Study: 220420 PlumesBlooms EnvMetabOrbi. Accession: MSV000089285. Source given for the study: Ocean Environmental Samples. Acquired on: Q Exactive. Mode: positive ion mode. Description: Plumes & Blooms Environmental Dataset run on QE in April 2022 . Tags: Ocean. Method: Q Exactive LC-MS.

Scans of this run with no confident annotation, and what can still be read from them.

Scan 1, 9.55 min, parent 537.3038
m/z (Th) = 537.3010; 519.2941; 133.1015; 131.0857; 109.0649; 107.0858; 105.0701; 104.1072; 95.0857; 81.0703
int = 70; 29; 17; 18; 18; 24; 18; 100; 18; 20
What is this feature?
Ion C27H46NaO9+, likely [M+Na]+ of C27H46O9; structure open. This scan alone may not settle the call.
Peak assignments: m/z 537.3010 C27H46NaO9+ precursor | m/z 519.2941 C27H44NaO8+ (H2O lost) | m/z 133.1015 C10H13+ | m/z 131.0857 C10H11+ | m/z 109.0649 C7H9O+ | m/z 107.0858 C8H11+ | m/z 105.0701 C8H9+ | m/z 95.0857 C7H11+ | m/z 81.0703 C6H9+

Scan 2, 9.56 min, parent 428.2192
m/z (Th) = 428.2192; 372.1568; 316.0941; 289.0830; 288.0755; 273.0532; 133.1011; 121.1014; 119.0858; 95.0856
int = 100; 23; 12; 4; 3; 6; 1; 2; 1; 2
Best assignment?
Likely metal adduct ion.

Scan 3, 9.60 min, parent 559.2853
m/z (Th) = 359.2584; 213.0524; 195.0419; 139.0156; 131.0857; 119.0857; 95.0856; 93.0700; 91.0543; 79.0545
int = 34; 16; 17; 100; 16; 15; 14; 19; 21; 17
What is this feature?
Best ion formula, uncertain: C28H48O7PS+.
Peak assignments: m/z 359.2584 C23H35O3+ | m/z 213.0524 C6H14O6P+ | m/z 195.0419 C6H12O5P+ | m/z 139.0156 C3H8O4P+ | m/z 131.0857 C10H11+ | m/z 119.0857 C9H11+ | m/z 95.0856 C7H11+ | m/z 93.0700 C7H9+ | m/z 91.0543 C7H7+ | m/z 79.0545 C6H7+

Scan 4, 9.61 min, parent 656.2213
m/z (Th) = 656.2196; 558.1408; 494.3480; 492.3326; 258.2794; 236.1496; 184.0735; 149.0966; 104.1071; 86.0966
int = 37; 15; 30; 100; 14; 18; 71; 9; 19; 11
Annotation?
Low-mass fragments fit 149.0966 C10H13O+, 104.1071 C5H14NO+, 86.0966 C5H12N+.

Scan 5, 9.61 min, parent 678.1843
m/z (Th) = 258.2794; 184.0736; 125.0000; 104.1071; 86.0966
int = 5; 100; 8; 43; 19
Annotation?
Low-mass fragments fit 104.1071 C5H14NO+, 86.0966 C5H12N+.

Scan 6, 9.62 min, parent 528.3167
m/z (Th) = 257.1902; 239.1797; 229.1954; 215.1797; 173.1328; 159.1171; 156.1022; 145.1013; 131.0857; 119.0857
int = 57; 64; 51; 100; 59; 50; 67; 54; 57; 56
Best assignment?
Best ion formula, uncertain: C27H46NO9+.
Peak assignments: m/z 257.1902 C18H25O+ | m/z 239.1797 C18H23+ | m/z 229.1954 C17H25+ | m/z 215.1797 C16H23+ | m/z 173.1328 C13H17+ | m/z 159.1171 C12H15+ | m/z 156.1022 C8H14NO2+ | m/z 145.1013 C11H13+ | m/z 131.0857 C10H11+ | m/z 119.0857 C9H11+

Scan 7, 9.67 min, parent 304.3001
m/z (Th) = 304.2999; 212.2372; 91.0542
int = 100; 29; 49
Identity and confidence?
Benzododecinium, CCCCCCCCCCCC[N+](C)(C)Cc1ccccc1 or a close isomer (C21H38N, [M]+).
Ranked candidates for C21H38N [M]+: Benzododecinium, CCCCCCCCCCCC[N+](C)(C)Cc1ccccc1 (0.97) | none of these (0.03)
Peak assignments: m/z 304.2999 C21H38N+ precursor | m/z 212.2372 C14H30N+ (C7H8 lost) | m/z 91.0542 C7H7+

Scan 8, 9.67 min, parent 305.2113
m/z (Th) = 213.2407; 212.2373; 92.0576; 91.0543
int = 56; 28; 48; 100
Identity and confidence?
Ion C19H29O3+, likely [M+H]+ of C19H28O3; structure open.

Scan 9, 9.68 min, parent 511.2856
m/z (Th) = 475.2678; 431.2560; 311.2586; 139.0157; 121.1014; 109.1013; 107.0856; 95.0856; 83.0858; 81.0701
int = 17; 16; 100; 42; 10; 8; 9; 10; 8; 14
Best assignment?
Low-mass fragments fit 121.1014 C9H13+, 109.1013 C8H13+, 107.0856 C8H11+, 95.0856 C7H11+, 83.0858 C6H11+, 81.0701 C6H9+.

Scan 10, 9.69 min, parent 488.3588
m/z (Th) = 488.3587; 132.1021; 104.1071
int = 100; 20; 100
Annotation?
[M+H]+ of C26H49NO7; probably CCCCCCC=CCCCCCCCC(=O)OCC(O)COC(OCC[N+](C)(C)C)C(=O)[O-] or a near isomer.
Ranked candidates for C26H49NO7 [M+H]+: CCCCCCC=CCCCCCCCC(=O)OCC(O)COC(OCC[N+](C)(C)C)C(=O)[O-] (0.75) | none of these (0.25)
Peak assignments: m/z 488.3587 C26H50NO7+ precursor | m/z 132.1021 C6H14NO2+ | m/z 104.1071 C5H14NO+

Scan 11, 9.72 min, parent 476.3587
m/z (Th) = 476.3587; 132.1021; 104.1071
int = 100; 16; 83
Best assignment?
Best ion formula, uncertain: C25H50NO7+.
Peak assignments: m/z 476.3587 C25H50NO7+ precursor | m/z 132.1021 C6H14NO2+ | m/z 104.1071 C5H14NO+

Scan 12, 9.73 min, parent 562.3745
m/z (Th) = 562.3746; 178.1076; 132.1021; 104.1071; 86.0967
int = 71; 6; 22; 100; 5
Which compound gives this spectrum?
Best ion formula, uncertain: C32H52NO7+. Class: Glycerolipids.
Peak assignments: m/z 562.3746 C32H52NO7+ precursor | m/z 178.1076 C7H16NO4+ | m/z 132.1021 C6H14NO2+ | m/z 104.1071 C5H14NO+ | m/z 86.0967 C5H12N+

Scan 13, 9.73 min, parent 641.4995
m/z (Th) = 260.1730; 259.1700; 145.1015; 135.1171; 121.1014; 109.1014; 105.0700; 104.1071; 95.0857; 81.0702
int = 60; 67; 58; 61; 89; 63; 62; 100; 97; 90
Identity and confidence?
Low-mass fragments fit 145.1015 C11H13+, 135.1171 C10H15+, 121.1014 C9H13+, 109.1014 C8H13+, 105.0700 C8H9+, 104.1071 C5H14NO+, 95.0857 C7H11+, 81.0702 C6H9+.

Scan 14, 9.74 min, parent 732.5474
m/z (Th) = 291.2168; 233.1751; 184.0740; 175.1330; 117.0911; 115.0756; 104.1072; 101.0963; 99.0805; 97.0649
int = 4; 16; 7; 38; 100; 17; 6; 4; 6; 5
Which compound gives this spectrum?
Likely PPG (12), CC(O)COC(C)COC(C)COC(C)COC(C)COC(C)COC(C)COC(C)COC(C)COC(C)COC(C)COC(C)CO (C36H74O13, [M+NH4]+).
Ranked candidates for C36H74O13 [M+NH4]+: PPG (12), CC(O)COC(C)COC(C)COC(C)COC(C)COC(C)COC(C)COC(C)COC(C)COC(C)COC(C)COC(C)CO (0.87) | none of these (0.13)
Peak assignments: m/z 291.2168 C15H31O5+ | m/z 233.1751 C12H25O4+ | m/z 175.1330 C9H19O3+ | m/z 117.0911 C6H13O2+ | m/z 115.0756 C6H11O2+ | m/z 101.0963 C6H13O+ | m/z 99.0805 C6H11O+ | m/z 97.0649 C6H9O+

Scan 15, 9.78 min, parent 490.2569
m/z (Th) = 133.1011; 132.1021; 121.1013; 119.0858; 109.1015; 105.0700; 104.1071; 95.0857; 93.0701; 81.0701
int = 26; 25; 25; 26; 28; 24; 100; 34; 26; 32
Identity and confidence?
Best ion formula, uncertain: C23H41NO8P+. This ion alone may not settle the call.
Peak assignments: m/z 133.1011 C10H13+ | m/z 132.1021 C6H14NO2+ | m/z 121.1013 C9H13+ | m/z 119.0858 C9H11+ | m/z 109.1015 C8H13+ | m/z 105.0700 C8H9+ | m/z 104.1071 C5H14NO+ | m/z 95.0857 C7H11+ | m/z 93.0701 C7H9+ | m/z 81.0701 C6H9+

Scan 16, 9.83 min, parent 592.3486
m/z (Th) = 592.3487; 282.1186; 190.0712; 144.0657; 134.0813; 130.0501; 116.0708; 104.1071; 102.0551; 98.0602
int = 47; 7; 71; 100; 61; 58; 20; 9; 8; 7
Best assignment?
Best ion formula, uncertain: C32H50NO9+. This scan alone may not settle the call.
Peak assignments: m/z 592.3487 C32H50NO9+ precursor | m/z 282.1186 C10H20NO8+ | m/z 190.0712 C7H12NO5+ | m/z 144.0657 C6H10NO3+ | m/z 134.0813 C5H12NO3+ | m/z 130.0501 C5H8NO3+ | m/z 116.0708 C5H10NO2+ | m/z 104.1071 C5H14NO+ | m/z 102.0551 C4H8NO2+ | m/z 98.0602 C5H8NO+

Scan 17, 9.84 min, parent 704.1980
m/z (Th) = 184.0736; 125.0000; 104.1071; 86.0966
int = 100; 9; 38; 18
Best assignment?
Low-mass fragments fit 104.1071 C5H14NO+, 86.0966 C5H12N+.

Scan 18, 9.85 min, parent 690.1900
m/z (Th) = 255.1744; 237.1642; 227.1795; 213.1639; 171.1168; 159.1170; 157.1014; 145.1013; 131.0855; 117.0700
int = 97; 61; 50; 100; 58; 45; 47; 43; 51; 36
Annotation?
Low-mass fragments fit 171.1168 C13H15+, 159.1170 C12H15+, 157.1014 C12H13+, 145.1013 C11H13+, 131.0855 C10H11+, 117.0700 C9H9+. Ranked ion formulas (unconfirmed): C28H36NO19+ (score 0.14, explains 100%).

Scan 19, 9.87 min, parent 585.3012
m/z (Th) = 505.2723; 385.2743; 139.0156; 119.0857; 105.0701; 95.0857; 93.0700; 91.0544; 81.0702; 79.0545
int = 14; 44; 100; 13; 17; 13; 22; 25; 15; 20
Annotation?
Low-mass fragments fit 119.0857 C9H11+, 105.0701 C8H9+, 95.0857 C7H11+, 93.0700 C7H9+, 91.0544 C7H7+, 81.0702 C6H9+, 79.0545 C6H7+.

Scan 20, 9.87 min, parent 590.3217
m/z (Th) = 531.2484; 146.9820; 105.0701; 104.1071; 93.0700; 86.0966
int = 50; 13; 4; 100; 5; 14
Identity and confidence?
Tentatively the lipid LPC 22:6 (C30H50NO7P, [M+Na]+).
Peak assignments: m/z 531.2484 C27H41NaO7P+ (C3H9N lost) | m/z 146.9820 C2H5NaO4P+ | m/z 105.0701 C8H9+ | m/z 104.1071 C5H14NO+ | m/z 93.0700 C7H9+ | m/z 86.0966 C5H12N+

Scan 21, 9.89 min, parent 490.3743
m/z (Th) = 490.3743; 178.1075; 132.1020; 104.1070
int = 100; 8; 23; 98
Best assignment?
[M+H]+ of C26H51NO7; probably LDGCC 16:0, CCCCCCCCCCCCCCCC(=O)OCC(O)COC(OCC[N+](C)(C)C)C(=O)[O-] or a near isomer.
Ranked candidates for C26H51NO7 [M+H]+: LDGCC 16:0, CCCCCCCCCCCCCCCC(=O)OCC(O)COC(OCC[N+](C)(C)C)C(=O)[O-] (0.84) | none of these (0.16)
Peak assignments: m/z 490.3743 C26H52NO7+ precursor | m/z 178.1075 C7H16NO4+ | m/z 132.1020 C6H14NO2+ | m/z 104.1070 C5H14NO+

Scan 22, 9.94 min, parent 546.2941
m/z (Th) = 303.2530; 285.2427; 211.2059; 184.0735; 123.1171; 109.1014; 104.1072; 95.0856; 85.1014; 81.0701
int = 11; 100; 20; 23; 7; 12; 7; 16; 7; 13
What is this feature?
Tentatively the lipid SQMG 14:0 (C23H44O11S, [M+NH4]+).
Peak assignments: m/z 303.2530 C17H35O4+ | m/z 285.2427 C17H33O3+ | m/z 211.2059 C14H27O+ | m/z 184.0735 C9H12O4+• | m/z 123.1171 C9H15+ | m/z 109.1014 C8H13+ | m/z 95.0856 C7H11+ | m/z 85.1014 C6H13+ | m/z 81.0701 C6H9+

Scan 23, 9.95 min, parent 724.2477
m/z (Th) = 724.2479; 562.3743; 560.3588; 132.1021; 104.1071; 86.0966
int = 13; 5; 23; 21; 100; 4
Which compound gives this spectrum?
Low-mass fragments fit 132.1021 C6H14NO2+, 104.1071 C5H14NO+.

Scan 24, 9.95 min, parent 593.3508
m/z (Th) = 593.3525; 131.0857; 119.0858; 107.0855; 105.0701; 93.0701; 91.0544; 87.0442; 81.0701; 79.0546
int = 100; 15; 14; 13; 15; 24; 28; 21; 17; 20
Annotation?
Low-mass fragments fit 131.0857 C10H11+, 119.0858 C9H11+, 107.0855 C8H11+, 105.0701 C8H9+, 93.0701 C7H9+, 91.0544 C7H7+, 87.0442 C4H7O2+, 81.0701 C6H9+, 79.0546 C6H7+. Ranked ion formulas (unconfirmed): C33H53O7S+ (score 0.14, explains 100%); C27H54NaO12+ (score 0.09, explains 96%).

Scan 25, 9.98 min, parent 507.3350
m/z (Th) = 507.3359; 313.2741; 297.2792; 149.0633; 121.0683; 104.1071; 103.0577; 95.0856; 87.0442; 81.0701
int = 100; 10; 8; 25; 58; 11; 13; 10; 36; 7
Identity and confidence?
Low-mass fragments fit 104.1071 C5H14NO+, 95.0856 C7H11+, 87.0442 C4H7O2+, 81.0701 C6H9+.

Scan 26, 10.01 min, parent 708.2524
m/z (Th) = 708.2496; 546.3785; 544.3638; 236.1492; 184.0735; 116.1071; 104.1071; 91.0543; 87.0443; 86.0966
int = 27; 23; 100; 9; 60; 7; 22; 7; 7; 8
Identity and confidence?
Low-mass fragments fit 116.1071 C6H14NO+, 104.1071 C5H14NO+, 91.0543 C7H7+, 87.0443 C4H7O2+, 86.0966 C5H12N+.

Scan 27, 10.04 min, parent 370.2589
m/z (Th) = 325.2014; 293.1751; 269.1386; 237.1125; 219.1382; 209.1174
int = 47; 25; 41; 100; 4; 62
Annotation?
Best ion formula, uncertain: C20H36NO5+.
Peak assignments: m/z 325.2014 C18H29O5+ (C2H7N lost) | m/z 293.1751 C17H25O4+ (C3H11NO lost) | m/z 269.1386 C14H21O5+ (C6H15N lost) | m/z 209.1174 C12H17O3+ (C8H19NO2 lost)

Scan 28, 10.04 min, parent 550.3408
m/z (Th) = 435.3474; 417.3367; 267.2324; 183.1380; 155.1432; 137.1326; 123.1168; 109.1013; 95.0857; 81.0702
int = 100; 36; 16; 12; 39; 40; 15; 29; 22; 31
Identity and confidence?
Ion C27H52NO8S+, likely [M+NH4]+ of C27H48O8S; structure open.
Peak assignments: m/z 267.2324 C17H31O2+ | m/z 183.1380 C11H19O2+ | m/z 155.1432 C10H19O+ | m/z 137.1326 C10H17+ | m/z 123.1168 C9H15+ | m/z 109.1013 C8H13+ | m/z 95.0857 C7H11+ | m/z 81.0702 C6H9+

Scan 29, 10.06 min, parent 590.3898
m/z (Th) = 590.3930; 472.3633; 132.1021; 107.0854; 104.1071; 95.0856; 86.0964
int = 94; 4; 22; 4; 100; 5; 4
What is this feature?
Best ion formula, uncertain: C30H56NO10+. This scan alone may not settle the call.
Peak assignments: m/z 590.3930 C30H56NO10+ precursor | m/z 472.3633 C26H50NO6+ (C4H6O4 lost) | m/z 107.0854 C8H11+ | m/z 95.0856 C7H11+

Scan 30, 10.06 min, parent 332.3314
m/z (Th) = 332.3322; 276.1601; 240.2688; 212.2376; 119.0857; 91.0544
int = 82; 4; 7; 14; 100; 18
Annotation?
Tentatively dodecyl-[(4-ethylphenyl)methyl]-dimethylazanium, CCCCCCCCCCCC[N+](C)(C)Cc1ccc(CC)cc1 or a related isomer (C23H42N, [M]+).
Ranked candidates for C23H42N [M]+: dodecyl-[(4-ethylphenyl)methyl]-dimethylazanium, CCCCCCCCCCCC[N+](C)(C)Cc1ccc(CC)cc1 (0.70) | none of these (0.30)
Peak assignments: m/z 332.3322 C23H42N+ precursor | m/z 240.2688 C16H34N+ (C7H8 lost) | m/z 212.2376 C14H30N+ (C9H12 lost) | m/z 119.0857 C9H11+ | m/z 91.0544 C7H7+

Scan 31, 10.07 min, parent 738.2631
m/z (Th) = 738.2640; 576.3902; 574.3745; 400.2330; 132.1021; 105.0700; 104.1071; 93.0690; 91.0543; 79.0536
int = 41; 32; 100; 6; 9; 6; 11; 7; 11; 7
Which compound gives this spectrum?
Low-mass fragments fit 132.1021 C6H14NO2+, 105.0700 C8H9+, 104.1071 C5H14NO+, 91.0543 C7H7+.

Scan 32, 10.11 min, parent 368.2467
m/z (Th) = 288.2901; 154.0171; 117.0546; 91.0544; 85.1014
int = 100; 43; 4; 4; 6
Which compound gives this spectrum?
Ion C17H38NO5S+, likely [M+H]+ of C17H37NO5S; structure open.
Peak assignments: m/z 288.2901 C17H38NO2+ (SO3 lost) | m/z 154.0171 C3H8NO4S+ | m/z 117.0546 C5H9O3+ | m/z 91.0544 C7H7+ | m/z 85.1014 C6H13+

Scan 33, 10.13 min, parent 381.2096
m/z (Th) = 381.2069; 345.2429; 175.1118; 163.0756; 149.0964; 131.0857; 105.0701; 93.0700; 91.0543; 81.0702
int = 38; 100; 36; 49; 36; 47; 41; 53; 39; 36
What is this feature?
Low-mass fragments fit 149.0964 C10H13O+, 131.0857 C10H11+, 105.0701 C8H9+, 93.0700 C7H9+, 91.0543 C7H7+, 81.0702 C6H9+.

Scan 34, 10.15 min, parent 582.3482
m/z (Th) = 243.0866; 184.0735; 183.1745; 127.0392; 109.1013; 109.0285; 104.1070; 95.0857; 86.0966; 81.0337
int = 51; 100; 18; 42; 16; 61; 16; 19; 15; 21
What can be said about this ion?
Low-mass fragments fit 127.0392 C6H7O3+, 109.1013 C8H13+, 109.0285 C6H5O2+, 104.1070 C5H14NO+, 95.0857 C7H11+, 86.0966 C5H12N+, 81.0337 C5H5O+.
